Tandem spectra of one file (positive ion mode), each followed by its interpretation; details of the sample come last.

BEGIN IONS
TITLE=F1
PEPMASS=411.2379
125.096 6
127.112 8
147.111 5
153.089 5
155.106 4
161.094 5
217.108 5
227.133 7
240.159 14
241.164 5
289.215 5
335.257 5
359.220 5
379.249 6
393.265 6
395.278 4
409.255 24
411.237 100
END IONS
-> Ion formula probably C22H35O7+. A better scan would help confirm this. tR 4.3 min.

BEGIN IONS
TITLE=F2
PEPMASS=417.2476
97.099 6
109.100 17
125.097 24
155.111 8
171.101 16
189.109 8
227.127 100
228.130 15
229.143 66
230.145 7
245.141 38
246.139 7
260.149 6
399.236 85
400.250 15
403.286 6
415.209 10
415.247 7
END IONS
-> Ion formula probably C21H37O8+. Another ion of the same compound would help confirm this. (p = 0.61). tR 4.4 min.
Peaks:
- m/z 125.097 C8H13O+
- m/z 171.101 C9H15O3+
- m/z 227.127 C12H19O4+
- m/z 229.143 C12H21O4+
- m/z 399.236 C21H35O7+ (H2O lost)

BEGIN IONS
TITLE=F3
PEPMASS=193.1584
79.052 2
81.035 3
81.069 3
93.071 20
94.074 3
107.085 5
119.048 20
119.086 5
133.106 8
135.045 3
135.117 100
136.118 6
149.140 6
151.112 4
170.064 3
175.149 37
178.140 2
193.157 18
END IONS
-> Ion C13H21O+, likely [M+H]+ of C13H20O; structure open. A better scan would help confirm this. (p = 0.75). tR 4.5 min.
Peaks:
- m/z 93.071 C7H9+
- m/z 107.085 C8H11+ (C5H10O lost)
- m/z 119.086 C9H11+ (C4H10O lost)
- m/z 135.117 C10H15+ (C3H6O lost)
- m/z 151.112 C10H15O+ (C3H6 lost)
- m/z 193.157 C13H21O+ (precursor)
Structure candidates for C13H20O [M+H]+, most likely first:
- 1-(3-methyl-6-prop-1-en-2-ylcyclohex-2-en-1-yl)propan-2-one, C=C(C)C1CCC(C)=CC1CC(C)=O, p=8%
- CC(=O)CCC1=C(C)C=CCC1(C)C, p=7%
- other, p=85%

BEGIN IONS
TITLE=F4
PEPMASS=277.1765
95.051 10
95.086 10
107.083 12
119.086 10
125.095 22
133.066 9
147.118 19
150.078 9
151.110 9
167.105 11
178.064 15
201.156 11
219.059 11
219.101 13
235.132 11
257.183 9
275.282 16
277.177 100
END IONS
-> Ion formula probably C15H26NaO3+. A better scan would help confirm this. tR 4.5 min.

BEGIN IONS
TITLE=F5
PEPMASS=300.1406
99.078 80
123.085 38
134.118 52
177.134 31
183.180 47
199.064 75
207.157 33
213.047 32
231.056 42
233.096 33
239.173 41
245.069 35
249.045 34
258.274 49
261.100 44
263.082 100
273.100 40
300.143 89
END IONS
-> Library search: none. Formula: undetermined. Small ions: 134.118 C6H16NO2+. tR 4.8 min.

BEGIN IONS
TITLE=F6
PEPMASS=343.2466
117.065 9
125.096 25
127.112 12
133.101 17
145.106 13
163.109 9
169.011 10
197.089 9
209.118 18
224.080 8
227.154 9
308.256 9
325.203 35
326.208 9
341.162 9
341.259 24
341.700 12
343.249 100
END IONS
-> Ion formula probably C19H35O5+. A better scan would help confirm this. tR 5.2 min.

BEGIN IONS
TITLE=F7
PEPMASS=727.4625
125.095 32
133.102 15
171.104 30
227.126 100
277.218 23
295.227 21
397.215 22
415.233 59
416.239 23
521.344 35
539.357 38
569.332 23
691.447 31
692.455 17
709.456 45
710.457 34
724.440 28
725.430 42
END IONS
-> Ion formula probably C39H67O12+. tR 5.4 min.

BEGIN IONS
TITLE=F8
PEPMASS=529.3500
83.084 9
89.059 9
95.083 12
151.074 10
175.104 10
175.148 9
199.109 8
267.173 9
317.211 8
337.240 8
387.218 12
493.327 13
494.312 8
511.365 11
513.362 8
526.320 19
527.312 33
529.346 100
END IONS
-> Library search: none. Formula: undetermined. Neutral losses: H2O + NH3 to 494.312, 2 H2O to 493.327. Small ions: 89.059 C4H9O2+. Often a marker: 89.059 (polyethylene glycol unit); isomers are possible. tR 5.5 min.

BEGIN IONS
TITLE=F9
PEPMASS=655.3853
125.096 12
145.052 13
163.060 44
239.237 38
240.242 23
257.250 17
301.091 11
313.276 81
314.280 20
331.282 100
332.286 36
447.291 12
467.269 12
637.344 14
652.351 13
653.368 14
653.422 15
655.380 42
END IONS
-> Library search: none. Formula: undetermined. Small ions: 163.060 C6H11O5+, 125.096 C8H13O+. Often a marker: 163.060 (hexose oxonium); isomers are possible. tR 5.6 min.

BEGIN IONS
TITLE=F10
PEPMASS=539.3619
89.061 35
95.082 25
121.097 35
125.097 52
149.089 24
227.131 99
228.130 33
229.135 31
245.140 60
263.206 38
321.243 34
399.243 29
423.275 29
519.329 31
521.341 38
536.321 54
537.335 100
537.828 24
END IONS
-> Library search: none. Formula: undetermined. Small ions: 121.097 C4H13N2O2+. tR 5.6 min.

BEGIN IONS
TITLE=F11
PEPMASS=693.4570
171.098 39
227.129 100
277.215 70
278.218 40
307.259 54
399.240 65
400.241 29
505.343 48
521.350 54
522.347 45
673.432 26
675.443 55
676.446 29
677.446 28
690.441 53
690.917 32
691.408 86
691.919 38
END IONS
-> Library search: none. Formula: undetermined. Neutral losses: H2O to 675.443. tR 5.7 min.

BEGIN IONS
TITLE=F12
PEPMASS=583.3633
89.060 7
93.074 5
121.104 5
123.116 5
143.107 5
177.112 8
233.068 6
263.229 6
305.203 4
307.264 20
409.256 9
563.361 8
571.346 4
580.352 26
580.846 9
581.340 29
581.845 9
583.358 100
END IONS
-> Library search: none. Formula: undetermined. Small ions: 123.116 C9H15+, 89.060 C4H9O2+. Often a marker: 89.060 (polyethylene glycol unit); isomers are possible. tR 5.8 min.

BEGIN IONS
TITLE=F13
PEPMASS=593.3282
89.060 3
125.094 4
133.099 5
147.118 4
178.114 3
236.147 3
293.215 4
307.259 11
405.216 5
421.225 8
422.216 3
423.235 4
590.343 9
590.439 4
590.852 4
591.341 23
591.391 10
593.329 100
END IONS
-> Ion formula probably C30H50NaO10+. Another ion of the same compound would help confirm this. tR 5.8 min.

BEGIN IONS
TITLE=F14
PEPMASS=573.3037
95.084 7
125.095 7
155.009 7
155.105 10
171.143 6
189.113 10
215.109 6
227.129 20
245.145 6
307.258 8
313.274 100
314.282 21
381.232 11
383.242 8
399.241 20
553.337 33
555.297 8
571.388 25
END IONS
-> Ion formula probably C25H50O12P+. A better scan would help confirm this. tR 5.8 min.

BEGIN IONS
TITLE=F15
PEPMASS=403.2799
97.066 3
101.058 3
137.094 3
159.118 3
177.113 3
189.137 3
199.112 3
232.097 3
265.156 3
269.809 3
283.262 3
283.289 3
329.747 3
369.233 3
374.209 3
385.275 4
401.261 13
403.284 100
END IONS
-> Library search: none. Formula: undetermined. tR 5.9 min.

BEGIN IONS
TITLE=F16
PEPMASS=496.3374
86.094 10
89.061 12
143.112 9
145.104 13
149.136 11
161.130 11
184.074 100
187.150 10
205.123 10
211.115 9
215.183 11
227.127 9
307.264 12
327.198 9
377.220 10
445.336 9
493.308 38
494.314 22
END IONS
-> The ion is C24H51NO7P+. A better scan would help confirm this. tR 5.9 min.

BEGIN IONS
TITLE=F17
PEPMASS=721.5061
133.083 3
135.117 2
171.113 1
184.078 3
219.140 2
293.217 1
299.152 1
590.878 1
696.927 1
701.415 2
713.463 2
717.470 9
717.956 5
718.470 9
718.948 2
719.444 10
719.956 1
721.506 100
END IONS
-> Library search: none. Formula: undetermined. Small ions: 171.113 C8H15N2O2+, 135.117 C10H15+. tR 6.5 min.

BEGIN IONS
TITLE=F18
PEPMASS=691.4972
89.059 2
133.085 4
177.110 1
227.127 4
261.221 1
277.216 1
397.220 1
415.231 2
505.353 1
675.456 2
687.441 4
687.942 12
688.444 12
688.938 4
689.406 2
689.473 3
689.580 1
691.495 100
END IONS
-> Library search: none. Formula: undetermined. Small ions: 89.059 C4H9O2+. tR 6.7 min.

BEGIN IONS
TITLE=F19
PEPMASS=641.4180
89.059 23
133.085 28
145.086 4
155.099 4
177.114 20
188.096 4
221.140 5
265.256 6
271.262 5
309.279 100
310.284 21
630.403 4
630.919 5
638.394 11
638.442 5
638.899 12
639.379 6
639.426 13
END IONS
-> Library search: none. Formula: undetermined. Small ions: 133.085 C6H13O3+, 89.059 C4H9O2+. Often a marker: 133.085 (polyethylene glycol unit), 89.059 (polyethylene glycol unit); isomers are possible. tR 6.9 min.

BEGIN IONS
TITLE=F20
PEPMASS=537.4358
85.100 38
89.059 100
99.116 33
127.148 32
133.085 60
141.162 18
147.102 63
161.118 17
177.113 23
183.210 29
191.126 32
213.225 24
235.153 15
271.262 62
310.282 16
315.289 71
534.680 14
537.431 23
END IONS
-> Ion formula probably C29H61O8+. Another ion of the same compound would help confirm this. (p = 0.63). tR 7.2 min.
Peaks:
- m/z 85.100 C6H13+
- m/z 127.148 C9H19+
- m/z 183.210 C13H27+
- m/z 235.153 C11H23O5+
- m/z 271.262 C17H35O2+
- m/z 315.289 C19H39O3+
- m/z 537.431 C29H61O8+ (precursor)

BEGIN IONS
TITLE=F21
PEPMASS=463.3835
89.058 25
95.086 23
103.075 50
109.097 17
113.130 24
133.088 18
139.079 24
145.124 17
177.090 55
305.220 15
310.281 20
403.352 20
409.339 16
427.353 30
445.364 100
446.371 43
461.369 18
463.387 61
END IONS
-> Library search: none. Formula: undetermined. Small ions: 103.075 C5H11O2+. tR 7.7 min.

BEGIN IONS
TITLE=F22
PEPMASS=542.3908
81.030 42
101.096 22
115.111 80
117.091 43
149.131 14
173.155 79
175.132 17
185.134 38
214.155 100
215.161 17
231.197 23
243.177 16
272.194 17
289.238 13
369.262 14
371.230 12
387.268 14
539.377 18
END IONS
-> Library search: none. Formula: undetermined. Small ions: 117.091 C6H13O2+, 115.111 C7H15O+, 101.096 C6H13O+. tR 8.1 min.

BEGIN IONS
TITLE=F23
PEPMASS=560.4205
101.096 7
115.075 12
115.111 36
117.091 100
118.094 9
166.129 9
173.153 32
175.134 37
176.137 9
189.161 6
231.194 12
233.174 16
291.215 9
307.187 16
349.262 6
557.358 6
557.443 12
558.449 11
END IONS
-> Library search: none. Formula: undetermined. Small ions: 173.153 C10H21O2+, 117.091 C6H13O2+, 115.111 C7H15O+, 115.075 C6H11O2+, 101.096 C6H13O+. tR 8.2 min.

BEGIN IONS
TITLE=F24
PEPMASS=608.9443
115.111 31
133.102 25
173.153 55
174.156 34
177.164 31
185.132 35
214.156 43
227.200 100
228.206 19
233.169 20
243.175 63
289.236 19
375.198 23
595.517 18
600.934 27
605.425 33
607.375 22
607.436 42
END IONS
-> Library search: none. Formula: undetermined. Small ions: 173.153 C10H21O2+, 115.111 C7H15O+. tR 8.4 min.

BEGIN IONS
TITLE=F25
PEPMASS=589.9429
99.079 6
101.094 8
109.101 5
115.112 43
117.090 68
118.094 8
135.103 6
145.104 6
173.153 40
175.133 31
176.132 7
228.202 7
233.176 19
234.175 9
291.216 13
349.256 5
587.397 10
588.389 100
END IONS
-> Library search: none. Formula: undetermined. Small ions: 173.153 C10H21O2+, 115.112 C7H15O+, 109.101 C8H13+. tR 8.4 min.
